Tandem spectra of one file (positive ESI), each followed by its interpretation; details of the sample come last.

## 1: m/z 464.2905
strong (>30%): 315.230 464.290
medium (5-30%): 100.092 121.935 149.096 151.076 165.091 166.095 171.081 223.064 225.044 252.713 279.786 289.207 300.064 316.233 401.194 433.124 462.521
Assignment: Low-mass fragments fit 165.091 C10H13O2+, 151.076 C9H11O2+, 149.096 C10H13O+. No confident formula. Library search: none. Retention time: 379 s.

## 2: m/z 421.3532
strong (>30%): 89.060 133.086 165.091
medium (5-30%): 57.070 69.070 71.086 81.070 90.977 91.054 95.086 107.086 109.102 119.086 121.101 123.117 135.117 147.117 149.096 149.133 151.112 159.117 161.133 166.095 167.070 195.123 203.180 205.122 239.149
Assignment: C23H49O6+; most likely C23H48O6 as [M+H]+. No structure assigned. A better scan would help confirm this. Retention time: 369 s.
Fragment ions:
  57.070 = C4H9+
  69.070 = C5H9+
  71.086 = C5H11+
  81.070 = C6H9+
  91.054 = C7H7+
  95.086 = C7H11+
  107.086 = C8H11+
  109.102 = C8H13+
  119.086 = C9H11+
  121.101 = C9H13+
  123.117 = C9H15+
  135.117 = C10H15+
  147.117 = C11H15+
  149.096 = C10H13O+
  149.133 = C11H17+
  151.112 = C10H15O+
  159.117 = C12H15+
  161.133 = C12H17+
  165.091 = C10H13O2+
  195.123 = C8H19O5+
  203.180 = C15H23+
  239.149 = C10H23O6+
Ranked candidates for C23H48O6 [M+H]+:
  2-[2-[2-[2-(2-tridecoxyethoxy)ethoxy]ethoxy]ethoxy]ethanol, CCCCCCCCCCCCCOCCOCCOCCOCCOCCO 0.43
  not listed 0.57

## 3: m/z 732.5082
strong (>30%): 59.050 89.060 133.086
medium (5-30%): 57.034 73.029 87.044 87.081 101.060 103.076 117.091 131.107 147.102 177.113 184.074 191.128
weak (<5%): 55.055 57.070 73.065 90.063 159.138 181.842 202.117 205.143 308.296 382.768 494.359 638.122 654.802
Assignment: Low-mass fragments fit 147.102 C7H15O3+, 133.086 C6H13O3+, 131.107 C7H15O2+, 117.091 C6H13O2+, 103.076 C5H11O2+, 101.060 C5H9O2+, 89.060 C4H9O2+, 87.081 C5H11O+, 87.044 C4H7O2+, 73.029 C3H5O2+, 59.050 C3H7O+, 57.034 C3H5O+. Possible markers: 133.086 (polyethylene glycol unit), 89.060 (polyethylene glycol unit). No confident formula. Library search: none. Retention time: 370 s.

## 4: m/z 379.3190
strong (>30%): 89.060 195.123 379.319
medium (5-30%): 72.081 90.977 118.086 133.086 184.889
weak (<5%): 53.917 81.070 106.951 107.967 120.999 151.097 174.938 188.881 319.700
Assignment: Low-mass fragments fit 151.097 C6H15O4+, 133.086 C6H13O3+, 118.086 C5H12NO2+, 89.060 C4H9O2+, 81.070 C6H9+, 72.081 C4H10N+. Possible markers: 133.086 (polyethylene glycol unit), 89.060 (polyethylene glycol unit). No confident formula. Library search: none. Retention time: 379 s.

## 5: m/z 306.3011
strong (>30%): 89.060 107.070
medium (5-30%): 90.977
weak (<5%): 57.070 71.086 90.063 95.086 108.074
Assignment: Tentatively 2-(2-tridecoxyethoxy)ethanol, CCCCCCCCCCCCCOCCOCCO or a related isomer (C17H36O3, [M+NH4]+). Retention time: 374 s.
Fragment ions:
  57.070 = C4H9+
  107.070 = C4H11O3+
Ranked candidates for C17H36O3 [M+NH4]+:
  2-(2-tridecoxyethoxy)ethanol, CCCCCCCCCCCCCOCCOCCO 0.65
  not listed 0.35

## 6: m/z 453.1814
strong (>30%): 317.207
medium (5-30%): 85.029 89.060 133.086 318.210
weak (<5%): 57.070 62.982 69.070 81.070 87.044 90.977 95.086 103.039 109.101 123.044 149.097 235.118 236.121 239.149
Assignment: Low-mass fragments fit 133.086 C6H13O3+, 89.060 C4H9O2+, 85.029 C4H5O2+. No confident formula. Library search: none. Retention time: 369 s.

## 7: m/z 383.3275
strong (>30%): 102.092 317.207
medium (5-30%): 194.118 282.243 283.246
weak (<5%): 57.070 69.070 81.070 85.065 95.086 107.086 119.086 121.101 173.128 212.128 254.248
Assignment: Tentative composition C22H43N2O3+. The call may need more than this one scan. Much of the strong signal is not assigned to this ion. Retention time: 369 s.

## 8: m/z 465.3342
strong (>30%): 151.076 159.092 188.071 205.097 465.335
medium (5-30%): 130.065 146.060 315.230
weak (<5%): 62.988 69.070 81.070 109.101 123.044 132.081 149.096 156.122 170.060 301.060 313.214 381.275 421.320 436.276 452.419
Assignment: Ion formula C29H46NaO3+; adduct and structure open. This ion alone may not settle the call. Much of the strong signal is not assigned to this ion. Retention time: 377 s.

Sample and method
Sample origin: Mus musculus
Acquired on: Q Exactive
Study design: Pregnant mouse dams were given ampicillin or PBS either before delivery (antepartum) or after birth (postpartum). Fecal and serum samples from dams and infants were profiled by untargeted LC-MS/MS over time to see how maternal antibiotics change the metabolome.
Preparation in this study: Feces extracted with cold 50% methanol (10 uL per mg), bead homogenized. UHPLC Kinetex C18, water/acetonitrile with 0.1% formic acid, 10 min gradient, Q Exactive, positive ESI, DDA.
Method: C18 positive mode DDA Q Exactive
Material: feces
Study: Maternal Infant Mouse Antibiotics
Repository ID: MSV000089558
